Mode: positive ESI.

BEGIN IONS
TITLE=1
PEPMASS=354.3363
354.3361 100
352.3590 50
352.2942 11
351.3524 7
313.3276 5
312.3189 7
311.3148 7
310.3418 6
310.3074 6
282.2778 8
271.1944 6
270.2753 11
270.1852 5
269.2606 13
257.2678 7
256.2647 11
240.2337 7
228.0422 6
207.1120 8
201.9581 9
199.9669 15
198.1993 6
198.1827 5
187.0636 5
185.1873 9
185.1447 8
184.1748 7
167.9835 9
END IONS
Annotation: Ion formula probably C22H44NO2+. This scan alone may not settle the call. Eluted at 551 s.

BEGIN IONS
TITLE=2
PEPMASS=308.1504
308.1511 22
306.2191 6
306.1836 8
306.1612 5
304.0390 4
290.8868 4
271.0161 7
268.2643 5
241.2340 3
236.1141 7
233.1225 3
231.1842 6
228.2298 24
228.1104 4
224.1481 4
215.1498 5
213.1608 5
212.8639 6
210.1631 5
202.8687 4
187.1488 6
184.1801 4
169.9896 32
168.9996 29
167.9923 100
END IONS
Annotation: Ion formula probably C17H26NS2+. This scan alone may not settle the call. Eluted at 551 s.

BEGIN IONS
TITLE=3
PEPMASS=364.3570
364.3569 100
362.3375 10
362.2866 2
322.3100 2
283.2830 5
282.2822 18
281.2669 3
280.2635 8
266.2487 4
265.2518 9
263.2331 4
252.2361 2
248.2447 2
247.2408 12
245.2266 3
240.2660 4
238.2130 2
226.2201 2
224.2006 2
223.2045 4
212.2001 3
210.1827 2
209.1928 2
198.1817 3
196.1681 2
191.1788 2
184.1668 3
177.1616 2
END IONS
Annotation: Ion formula probably C24H46NO+. Eluted at 552 s.

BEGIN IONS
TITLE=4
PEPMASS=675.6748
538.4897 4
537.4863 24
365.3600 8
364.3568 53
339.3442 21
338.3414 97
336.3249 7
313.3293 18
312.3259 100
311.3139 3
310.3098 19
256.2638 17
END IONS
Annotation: Ion formula probably C44H87N2O2+. This scan alone may not settle the call. Eluted at 553 s.
Annotated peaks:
- 256.2638 C16H34NO+
- 310.3098 C20H40NO+
- 312.3259 C20H42NO+
- 336.3249 C22H42NO+
- 338.3414 C22H44NO+
- 364.3568 C24H46NO+

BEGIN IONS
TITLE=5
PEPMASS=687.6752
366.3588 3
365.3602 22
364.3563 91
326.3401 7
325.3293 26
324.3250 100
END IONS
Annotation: Ranked ion formulas (unconfirmed): C45H87N2O2+ (59% of fragment height). Assuming C45H87N2O2+: main product ions: 364.3563 C24H46NO+, 326.3401 C21H44NO+, 324.3250 C21H42NO+. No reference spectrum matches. Eluted at 554 s.

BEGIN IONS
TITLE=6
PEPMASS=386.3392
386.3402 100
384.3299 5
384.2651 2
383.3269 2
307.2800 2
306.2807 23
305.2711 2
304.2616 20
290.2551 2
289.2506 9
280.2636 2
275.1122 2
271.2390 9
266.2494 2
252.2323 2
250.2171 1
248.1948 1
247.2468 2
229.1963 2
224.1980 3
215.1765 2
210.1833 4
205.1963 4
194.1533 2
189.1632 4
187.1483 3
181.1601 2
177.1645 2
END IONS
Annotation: Ion formula probably C26H44NO+. This scan alone may not settle the call. Eluted at 555 s.

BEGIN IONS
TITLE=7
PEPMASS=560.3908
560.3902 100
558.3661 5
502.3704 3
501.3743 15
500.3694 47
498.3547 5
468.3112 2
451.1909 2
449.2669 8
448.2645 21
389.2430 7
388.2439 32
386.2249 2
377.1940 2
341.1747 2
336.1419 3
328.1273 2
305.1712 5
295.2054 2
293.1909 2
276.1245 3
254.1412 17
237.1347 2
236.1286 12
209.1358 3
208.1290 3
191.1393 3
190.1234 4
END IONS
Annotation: Ion C31H55NNaO6+, likely [M+Na]+ of C31H55NO6; structure open. Eluted at 556 s.
Annotated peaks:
- 190.1234 C12H16NO+
- 236.1286 C13H18NO3+
- 293.1909 C21H25O+
- 295.2054 C21H27O+
- 305.1712 C16H26NaO4+
- 336.1419 C15H23NNaO6+
- 377.1940 C19H30NaO6+
- 388.2439 C21H35NNaO4+
- 448.2645 C23H39NNaO6+
- 498.3547 C29H49NNaO4+ (loss of C2H6O2)
- 500.3694 C29H51NNaO4+ (loss of C2H4O2)
- 560.3902 precursor

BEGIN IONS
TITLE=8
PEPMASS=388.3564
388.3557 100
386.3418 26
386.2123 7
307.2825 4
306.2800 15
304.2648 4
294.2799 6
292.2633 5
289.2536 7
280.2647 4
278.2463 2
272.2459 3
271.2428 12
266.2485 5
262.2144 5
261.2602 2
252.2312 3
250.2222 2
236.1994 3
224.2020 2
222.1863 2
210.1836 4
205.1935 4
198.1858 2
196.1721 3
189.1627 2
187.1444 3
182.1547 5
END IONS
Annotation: Ion formula probably C26H46NO+. This scan alone may not settle the call. Eluted at 557 s.

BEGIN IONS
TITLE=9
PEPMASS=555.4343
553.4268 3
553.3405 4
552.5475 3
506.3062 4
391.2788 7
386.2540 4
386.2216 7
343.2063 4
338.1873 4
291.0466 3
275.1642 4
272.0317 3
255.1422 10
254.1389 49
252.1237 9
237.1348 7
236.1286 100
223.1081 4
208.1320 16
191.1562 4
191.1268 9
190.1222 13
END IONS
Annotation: Ion C31H59N2O6+, likely [M+NH4]+ of C31H55NO6; structure open. This ion alone may not settle the call. Eluted at 557 s.
Annotated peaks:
- 190.1222 C12H16NO+
- 191.1268 C9H19O4+
- 223.1081 C11H15N2O3+
- 236.1286 C13H18NO3+
- 252.1237 C13H18NO4+
- 254.1389 C13H20NO4+
- 391.2788 C19H39N2O6+

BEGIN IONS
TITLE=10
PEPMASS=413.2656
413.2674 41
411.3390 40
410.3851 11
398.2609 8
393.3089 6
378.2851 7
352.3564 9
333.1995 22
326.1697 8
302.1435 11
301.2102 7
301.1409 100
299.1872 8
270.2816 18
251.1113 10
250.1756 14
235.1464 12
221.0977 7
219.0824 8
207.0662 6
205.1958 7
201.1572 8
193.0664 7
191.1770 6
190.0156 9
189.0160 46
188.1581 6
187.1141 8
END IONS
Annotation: Tentatively Diisooctyl phthalate, CC(C)CCCCCOC(=O)c1ccccc1C(=O)OCCCCCC(C)C or a related isomer (C24H38O4, [M+Na]+). Eluted at 559 s.
Candidates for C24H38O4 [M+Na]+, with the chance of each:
- 30% Dioctyl Phthalate, CCCCCCCCOC(=O)c1ccccc1C(=O)OCCCCCCCC
- 12% Diisooctyl phthalate, CC(C)CCCCCOC(=O)c1ccccc1C(=O)OCCCCCC(C)C
- 4% 2-O-(2-ethylhexyl) 1-O-octyl benzene-1,2-dicarboxylate, CCCCCCCCOC(=O)c1ccccc1C(=O)OCC(CC)CCCC
- 3% CCCCCCC(C)OC(=O)c1ccccc1C(=O)OC(C)CCCCCC
- 51% something else
Annotated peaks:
- 189.0160 C8H6NaO4+
- 205.1958 C15H25+
- 301.1409 C16H22NaO4+
- 413.2674 precursor

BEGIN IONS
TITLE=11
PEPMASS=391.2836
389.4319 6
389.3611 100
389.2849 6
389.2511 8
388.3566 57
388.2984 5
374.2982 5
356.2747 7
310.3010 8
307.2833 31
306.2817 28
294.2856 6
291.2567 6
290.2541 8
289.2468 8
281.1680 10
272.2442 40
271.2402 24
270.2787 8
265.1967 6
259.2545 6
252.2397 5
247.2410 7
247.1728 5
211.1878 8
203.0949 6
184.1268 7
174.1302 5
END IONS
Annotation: Ion formula probably C24H39O4+. Some main peaks are unassigned, so the spectrum may be mixed. Eluted at 559 s.

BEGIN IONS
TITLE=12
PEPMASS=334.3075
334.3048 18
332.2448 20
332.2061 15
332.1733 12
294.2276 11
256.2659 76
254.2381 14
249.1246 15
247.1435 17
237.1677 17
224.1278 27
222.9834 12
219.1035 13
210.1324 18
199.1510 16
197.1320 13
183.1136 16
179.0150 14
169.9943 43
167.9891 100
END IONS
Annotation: Ion formula probably C20H41NNaO+. This ion alone may not settle the call. Some main peaks are unassigned, so the spectrum may be mixed. Eluted at 563 s.

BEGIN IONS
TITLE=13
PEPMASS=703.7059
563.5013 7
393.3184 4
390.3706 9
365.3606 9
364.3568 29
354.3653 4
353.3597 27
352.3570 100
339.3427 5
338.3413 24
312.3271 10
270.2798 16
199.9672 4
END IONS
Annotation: The ion at 352.3570 would be the monomer if this is a proton-bound dimer. Ranked ion formulas (unconfirmed): C46H91N2O2+ (46% of fragment height). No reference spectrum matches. Eluted at 567 s.

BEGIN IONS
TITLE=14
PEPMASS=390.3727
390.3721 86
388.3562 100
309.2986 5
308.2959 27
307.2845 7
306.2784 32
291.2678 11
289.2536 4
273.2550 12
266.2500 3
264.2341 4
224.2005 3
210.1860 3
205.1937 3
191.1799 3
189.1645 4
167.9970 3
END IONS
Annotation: Ion C26H48NO+, likely [M+H]+ of C26H47NO; structure open. Eluted at 568 s.

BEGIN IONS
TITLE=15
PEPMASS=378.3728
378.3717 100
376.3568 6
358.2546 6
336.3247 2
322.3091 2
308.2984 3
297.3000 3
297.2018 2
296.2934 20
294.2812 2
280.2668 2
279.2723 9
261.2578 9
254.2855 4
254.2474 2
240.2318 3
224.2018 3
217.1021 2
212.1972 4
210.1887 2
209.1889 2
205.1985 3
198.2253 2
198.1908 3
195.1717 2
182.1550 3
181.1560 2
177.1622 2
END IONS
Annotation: Ion C25H48NO+, likely [M+H]+ of C25H47NO; structure open. Eluted at 570 s.

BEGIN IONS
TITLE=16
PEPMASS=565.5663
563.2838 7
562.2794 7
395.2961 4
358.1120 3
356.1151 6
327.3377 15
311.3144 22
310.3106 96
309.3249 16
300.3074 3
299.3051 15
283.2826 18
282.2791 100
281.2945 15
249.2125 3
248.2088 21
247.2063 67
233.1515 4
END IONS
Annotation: Likely N-[2-(hexadecanoylamino)ethyl]octadecanamide, CCCCCCCCCCCCCCCCCC(=O)NCCNC(=O)CCCCCCCCCCCCCCC or a close isomer (C36H72N2O2, [M+H]+). Class: Fatty Acyls. Eluted at 572 s.
Candidates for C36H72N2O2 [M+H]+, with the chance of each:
- 75% N-[2-(hexadecanoylamino)ethyl]octadecanamide, CCCCCCCCCCCCCCCCCC(=O)NCCNC(=O)CCCCCCCCCCCCCCC
- 25% something else
Annotated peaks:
- 247.2063 C17H27O+
- 281.2945 C18H37N2+
- 282.2791 C18H36NO+
- 299.3051 C18H39N2O+
- 309.3249 C20H41N2+
- 310.3106 C20H40NO+
- 327.3377 C20H43N2O+

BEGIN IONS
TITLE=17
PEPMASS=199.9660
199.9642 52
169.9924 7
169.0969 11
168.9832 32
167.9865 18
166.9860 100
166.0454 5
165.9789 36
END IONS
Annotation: Ion C7H6NS3+, likely [M+H]+ of C7H5NS3; structure open. This scan alone may not settle the call. Eluted at 577 s.
Candidates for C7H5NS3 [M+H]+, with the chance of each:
- 21% 2-(disulfanyl)-1,3-benzothiazole, SSc1nc2ccccc2s1
- 79% something else
Annotated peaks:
- 166.9860 C7H5NS2+•
- 199.9642 precursor

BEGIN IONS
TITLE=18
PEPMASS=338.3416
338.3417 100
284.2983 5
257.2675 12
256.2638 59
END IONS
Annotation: Tentatively N-cyclohexylhexadecanamide, CCCCCCCCCCCCCCCC(=O)NC1CCCCC1 or a related isomer (C22H43NO, [M+H]+). This scan alone may not settle the call. Eluted at 578 s.
Candidates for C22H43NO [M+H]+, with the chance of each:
- 67% N-cyclohexylhexadecanamide, CCCCCCCCCCCCCCCC(=O)NC1CCCCC1
- 33% something else
Annotated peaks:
- 256.2638 C16H34NO+ (loss of C6H10)
- 338.3417 precursor

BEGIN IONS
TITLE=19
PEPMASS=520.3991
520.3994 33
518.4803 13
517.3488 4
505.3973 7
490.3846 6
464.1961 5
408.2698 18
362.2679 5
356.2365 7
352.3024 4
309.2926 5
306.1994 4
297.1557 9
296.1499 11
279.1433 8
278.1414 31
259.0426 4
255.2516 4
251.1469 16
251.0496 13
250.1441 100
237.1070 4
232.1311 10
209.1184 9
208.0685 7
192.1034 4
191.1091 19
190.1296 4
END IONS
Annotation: Ion formula probably C31H54NO5+. Eluted at 578 s.
Annotated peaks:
- 250.1441 C14H20NO3+
- 296.1499 C15H22NO5+
- 362.2679 C22H36NO3+
- 520.3994 precursor

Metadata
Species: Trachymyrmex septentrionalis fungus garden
Acquired on: maXis
This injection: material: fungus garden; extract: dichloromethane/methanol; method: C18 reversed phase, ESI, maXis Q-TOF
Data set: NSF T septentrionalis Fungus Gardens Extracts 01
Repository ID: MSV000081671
